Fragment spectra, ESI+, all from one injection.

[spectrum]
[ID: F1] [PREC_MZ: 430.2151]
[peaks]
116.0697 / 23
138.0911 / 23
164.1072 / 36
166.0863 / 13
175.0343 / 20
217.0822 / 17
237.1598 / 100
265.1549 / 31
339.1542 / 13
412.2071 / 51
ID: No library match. Ranked ion formulas (unconfirmed): C19H32N3O8+ (96% of fragment height). Top candidate: [M+H]+ of C19H31N3O8. Precursor loses H2O to 412.2071, C3H9NO2 to 339.1542. Small ions: 116.0697 C5H10NO2+. RT = 101 s

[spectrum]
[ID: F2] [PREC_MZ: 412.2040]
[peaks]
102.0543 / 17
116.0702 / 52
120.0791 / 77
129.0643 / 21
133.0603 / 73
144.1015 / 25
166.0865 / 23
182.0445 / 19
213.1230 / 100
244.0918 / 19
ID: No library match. Ranked ion formulas (unconfirmed): C19H30N3O7+ (92% of fragment height). Small ions: 116.0702 C5H10NO2+, 102.0543 C4H8NO2+. RT = 126 s

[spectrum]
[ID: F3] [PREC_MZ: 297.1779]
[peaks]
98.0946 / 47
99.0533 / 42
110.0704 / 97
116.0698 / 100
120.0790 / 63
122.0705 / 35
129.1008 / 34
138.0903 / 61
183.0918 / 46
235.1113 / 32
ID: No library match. Ranked ion formulas (unconfirmed): C15H25N2O4+ (95% of fragment height). Top candidate: [M+H]+ of C15H24N2O4. Small ions: 116.0698 C5H10NO2+, 98.0946 C6H12N+. RT = 225 s

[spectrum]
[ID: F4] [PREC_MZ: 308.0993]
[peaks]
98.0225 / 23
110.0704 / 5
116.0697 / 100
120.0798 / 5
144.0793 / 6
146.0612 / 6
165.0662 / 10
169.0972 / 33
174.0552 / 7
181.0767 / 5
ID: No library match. Ranked ion formulas (unconfirmed): C10H19N3O6P+ (87% of fragment height). Small ions: 116.0697 C5H10NO2+. RT = 259 s

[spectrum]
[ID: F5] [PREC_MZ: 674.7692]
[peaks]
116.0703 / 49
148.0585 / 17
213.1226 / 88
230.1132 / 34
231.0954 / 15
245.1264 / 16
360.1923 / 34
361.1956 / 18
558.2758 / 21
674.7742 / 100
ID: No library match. No formula scored well. Small ions: 116.0703 C5H10NO2+. RT = 270 s

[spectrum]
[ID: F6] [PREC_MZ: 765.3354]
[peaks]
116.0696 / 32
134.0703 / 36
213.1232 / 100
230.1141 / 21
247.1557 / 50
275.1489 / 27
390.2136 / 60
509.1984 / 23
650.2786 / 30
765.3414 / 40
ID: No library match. No formula scored well. Small ions: 116.0696 C5H10NO2+. RT = 281 s

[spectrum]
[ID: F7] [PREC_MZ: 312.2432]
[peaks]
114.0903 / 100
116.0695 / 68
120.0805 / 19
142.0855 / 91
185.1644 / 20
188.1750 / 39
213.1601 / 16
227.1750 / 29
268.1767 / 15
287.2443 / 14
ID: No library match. No formula scored well. RT = 303 s

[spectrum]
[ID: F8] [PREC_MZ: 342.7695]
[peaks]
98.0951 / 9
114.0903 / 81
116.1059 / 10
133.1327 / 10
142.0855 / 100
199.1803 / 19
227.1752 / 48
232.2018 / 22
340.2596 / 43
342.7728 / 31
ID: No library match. No formula scored well. Small ions: 133.1327 C6H17N2O+, 98.0951 C6H12N+. RT = 304 s

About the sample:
Source: Photorhabdus or Xenorhabdus
Instrument: impact
Preparation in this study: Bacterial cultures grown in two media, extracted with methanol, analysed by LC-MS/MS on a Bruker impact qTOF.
Sample: material: bacterial culture extract; extract: methanol; method: Bruker impact qTOF LC-MS/MS
Study: PhotoXeno Thai screen
Keywords: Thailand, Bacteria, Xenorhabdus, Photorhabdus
